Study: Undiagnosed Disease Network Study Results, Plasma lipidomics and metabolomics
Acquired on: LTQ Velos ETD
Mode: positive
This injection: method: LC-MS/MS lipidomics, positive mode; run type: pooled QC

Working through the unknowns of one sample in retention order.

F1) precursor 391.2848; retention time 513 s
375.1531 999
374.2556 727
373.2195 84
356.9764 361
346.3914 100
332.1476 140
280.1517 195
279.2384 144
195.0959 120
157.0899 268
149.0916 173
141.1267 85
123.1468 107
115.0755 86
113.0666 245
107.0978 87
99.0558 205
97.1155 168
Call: Ion formula C24H39O4+; adduct and structure open. A better scan would help confirm this.

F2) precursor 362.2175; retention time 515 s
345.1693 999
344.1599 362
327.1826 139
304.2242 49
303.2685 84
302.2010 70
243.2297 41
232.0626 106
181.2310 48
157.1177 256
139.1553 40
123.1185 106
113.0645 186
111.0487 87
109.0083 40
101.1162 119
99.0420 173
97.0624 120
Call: Ion formula C17H32NO7+; adduct and structure open. A better scan would help confirm this.

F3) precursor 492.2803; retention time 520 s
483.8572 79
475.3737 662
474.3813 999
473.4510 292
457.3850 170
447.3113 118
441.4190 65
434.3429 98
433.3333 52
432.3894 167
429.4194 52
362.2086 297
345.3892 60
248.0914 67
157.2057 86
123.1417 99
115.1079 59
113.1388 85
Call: Ion formula C23H42NO10+; adduct and structure open. A better scan would help confirm this.

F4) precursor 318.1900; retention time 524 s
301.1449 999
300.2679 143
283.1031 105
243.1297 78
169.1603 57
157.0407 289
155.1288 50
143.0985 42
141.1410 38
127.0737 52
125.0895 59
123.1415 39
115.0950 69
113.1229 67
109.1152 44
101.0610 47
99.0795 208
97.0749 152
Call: Ion formula C15H28NO6+; adduct and structure open. A better scan would help confirm this. Some main peaks are unassigned, so the spectrum may be mixed.

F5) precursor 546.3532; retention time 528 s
546.3542 185 precursor
487.2800 925 C23H45NaO7P+ loss of C3H9N
363.2882 34
341.3058 687 C21H41O3+
146.9821 999 C2H5NaO4P+
104.1070 23
Call: Likely the lipid LPC 18:0 (C26H54NO7P, [M+Na]+). Estimated probability 0.74.

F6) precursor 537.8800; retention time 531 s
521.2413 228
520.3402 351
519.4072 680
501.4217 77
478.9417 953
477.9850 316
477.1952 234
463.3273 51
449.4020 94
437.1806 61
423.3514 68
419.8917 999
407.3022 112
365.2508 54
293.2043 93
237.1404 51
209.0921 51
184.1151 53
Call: Likely inorganic or metal-containing ion. A better scan would help confirm this. Estimated probability 0.78.

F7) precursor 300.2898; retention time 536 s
300.2901 974 precursor
283.2636 999 C18H35O2+ loss of NH3
282.2795 269 C18H36NO+ loss of H2O
239.2374 103 C16H31O+ loss of C2H7NO
137.1326 32
123.1168 47 C9H15+ loss of C9H23NO2
109.1013 87 C8H13+ loss of C10H25NO2
97.1012 38
95.0854 119 C7H11+
Call: Likely Palmitoylethanolamide, CCCCCCCCCCCCCCCC(=O)NCCO or a close isomer (C18H37NO2, [M+H]+). Estimated probability 0.75.
Structure candidates for C18H37NO2 [M+H]+, most likely first: Palmitoylethanolamide, CCCCCCCCCCCCCCCC(=O)NCCO, p=75%; 2-aminoethyl hexadecanoate, CCCCCCCCCCCCCCCC(=O)OCCN, p=4%; not listed, p=21%

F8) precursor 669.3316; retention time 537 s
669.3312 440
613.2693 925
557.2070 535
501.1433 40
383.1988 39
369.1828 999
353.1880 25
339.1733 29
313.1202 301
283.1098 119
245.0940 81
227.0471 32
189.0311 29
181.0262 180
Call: Precursor loses C4H8 to 613.2693. Tentative formulas, best first: C41H46N2NaO5+, score 0.12. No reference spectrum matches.

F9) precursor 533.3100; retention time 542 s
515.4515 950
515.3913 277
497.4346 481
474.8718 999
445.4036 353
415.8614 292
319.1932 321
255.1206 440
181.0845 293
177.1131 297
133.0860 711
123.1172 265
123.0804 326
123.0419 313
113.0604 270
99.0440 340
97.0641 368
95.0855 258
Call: Tentative composition C30H45O8+. A better scan would help confirm this.

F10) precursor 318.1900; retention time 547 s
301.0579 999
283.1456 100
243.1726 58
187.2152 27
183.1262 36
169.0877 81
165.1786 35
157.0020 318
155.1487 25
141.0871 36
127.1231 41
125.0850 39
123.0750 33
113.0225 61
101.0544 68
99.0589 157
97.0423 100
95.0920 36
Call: Ion formula C15H28NO6+; adduct and structure open. A better scan would help confirm this. Some main peaks are unassigned, so the spectrum may be mixed.

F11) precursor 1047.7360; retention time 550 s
525.3749 211
524.3716 999
507.3647 37
506.3614 168
341.3060 21
258.1107 30
185.0774 29
184.0737 891 C5H15NO4P+
104.1070 522 C5H14NO+
Call: Ion formula C52H109N2O14P2+; adduct and structure open. Class: Glycerophospholipids. Estimated probability 0.99.

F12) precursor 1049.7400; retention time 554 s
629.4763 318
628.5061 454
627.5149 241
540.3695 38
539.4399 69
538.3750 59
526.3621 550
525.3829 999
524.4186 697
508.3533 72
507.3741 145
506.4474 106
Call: Ion formula C52H109N2O14P2+; adduct and structure open. What was isolated is the M+2 isotope of that ion.

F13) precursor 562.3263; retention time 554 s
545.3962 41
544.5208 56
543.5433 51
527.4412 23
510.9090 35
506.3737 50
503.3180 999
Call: Ion formula C26H54KNO7P+; adduct and structure open. A better scan would help confirm this.

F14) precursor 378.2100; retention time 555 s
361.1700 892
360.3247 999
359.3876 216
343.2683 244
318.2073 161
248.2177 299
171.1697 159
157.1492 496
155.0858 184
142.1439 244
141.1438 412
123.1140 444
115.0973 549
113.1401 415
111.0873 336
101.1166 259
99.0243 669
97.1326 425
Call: Low-mass fragments fit 155.0858 C12H11+, 115.0973 C4H11N4+. No confident formula. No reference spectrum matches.

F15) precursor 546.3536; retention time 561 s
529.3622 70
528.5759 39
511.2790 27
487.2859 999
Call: Tentative composition C26H54NNaO7P+. Some main peaks are unassigned, so the spectrum may be mixed.

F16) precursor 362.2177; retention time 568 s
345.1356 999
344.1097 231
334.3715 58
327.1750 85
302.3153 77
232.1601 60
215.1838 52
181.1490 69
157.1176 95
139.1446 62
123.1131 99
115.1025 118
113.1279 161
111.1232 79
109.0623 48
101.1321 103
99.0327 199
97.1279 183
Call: Ion formula C17H32NO7+; adduct and structure open. A better scan would help confirm this.

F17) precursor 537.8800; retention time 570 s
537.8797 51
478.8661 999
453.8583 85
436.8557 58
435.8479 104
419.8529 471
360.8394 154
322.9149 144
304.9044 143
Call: Likely inorganic or metal-containing ion. Estimated probability 0.80.

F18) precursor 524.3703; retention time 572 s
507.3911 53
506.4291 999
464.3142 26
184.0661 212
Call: Ion formula C26H55NO7P+; adduct and structure open. A better scan would help confirm this. Some main peaks are unassigned, so the spectrum may be mixed.

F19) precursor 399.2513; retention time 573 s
381.3174 50
309.2790 47
299.1620 207 C12H28O6P+ loss of C6H12O
269.1380 28
267.1206 95
243.0999 36
213.0553 39
209.0789 34
199.0732 999 C6H16O5P+
183.0635 34
181.0836 36
143.0105 186 C2H8O5P+
137.0574 39
124.9998 50 C2H6O4P+
123.0418 54
111.0436 28
101.0960 131 C6H13O+
98.9841 84 H4O4P+
Call: [M+H]+ of C18H39O7P, probably Tri(butoxyethyl)phosphate, CCCCOCCOP(=O)(OCCOCCCC)OCCOCCCC. Estimated probability 0.89.
Structure candidates for C18H39O7P [M+H]+, most likely first: Tri(butoxyethyl)phosphate, CCCCOCCOP(=O)(OCCOCCCC)OCCOCCCC, p=89%; not listed, p=11%

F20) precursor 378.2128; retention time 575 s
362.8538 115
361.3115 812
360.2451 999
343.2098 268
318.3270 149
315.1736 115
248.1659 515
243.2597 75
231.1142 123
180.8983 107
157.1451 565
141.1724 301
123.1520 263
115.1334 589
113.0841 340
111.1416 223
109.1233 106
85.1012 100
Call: Tentative composition C17H32NO8+. A better scan would help confirm this.

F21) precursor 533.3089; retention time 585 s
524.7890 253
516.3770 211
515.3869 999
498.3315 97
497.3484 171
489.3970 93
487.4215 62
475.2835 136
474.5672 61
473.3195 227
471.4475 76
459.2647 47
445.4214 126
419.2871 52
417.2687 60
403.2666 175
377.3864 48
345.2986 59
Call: Tentative composition C30H45O8+. A better scan would help confirm this.

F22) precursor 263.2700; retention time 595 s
245.2265 102
245.1901 37
245.1539 92
245.1171 48
227.1433 24
217.1586 32
217.1222 25
203.1067 38
147.1169 24
146.1543 23
137.0961 27
132.1384 999 C7H18NO+ loss of C7H17NO
123.1169 29
123.0805 32
121.1013 27
109.1012 42 C8H13+ loss of C6H22N2O2
104.9922 129
95.0854 26
Call: Tentative composition C14H35N2O2+. Estimated probability 0.74.

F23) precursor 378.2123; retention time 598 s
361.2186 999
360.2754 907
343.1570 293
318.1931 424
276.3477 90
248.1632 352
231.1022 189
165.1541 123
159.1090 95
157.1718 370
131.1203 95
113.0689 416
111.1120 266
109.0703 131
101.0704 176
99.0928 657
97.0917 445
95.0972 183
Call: Tentative composition C17H32NO8+. A better scan would help confirm this.

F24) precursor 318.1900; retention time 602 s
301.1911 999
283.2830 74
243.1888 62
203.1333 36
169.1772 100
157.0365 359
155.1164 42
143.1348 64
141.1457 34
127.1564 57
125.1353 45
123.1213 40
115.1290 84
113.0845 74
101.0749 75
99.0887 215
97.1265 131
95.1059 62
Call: Ion formula C15H28NO6+; adduct and structure open. A better scan would help confirm this.

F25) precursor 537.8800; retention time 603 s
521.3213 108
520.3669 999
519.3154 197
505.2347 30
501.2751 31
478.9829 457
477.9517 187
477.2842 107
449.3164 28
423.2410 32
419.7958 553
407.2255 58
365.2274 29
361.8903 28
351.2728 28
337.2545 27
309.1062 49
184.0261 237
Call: Likely inorganic or metal-containing ion. A better scan would help confirm this. Estimated probability 0.78.
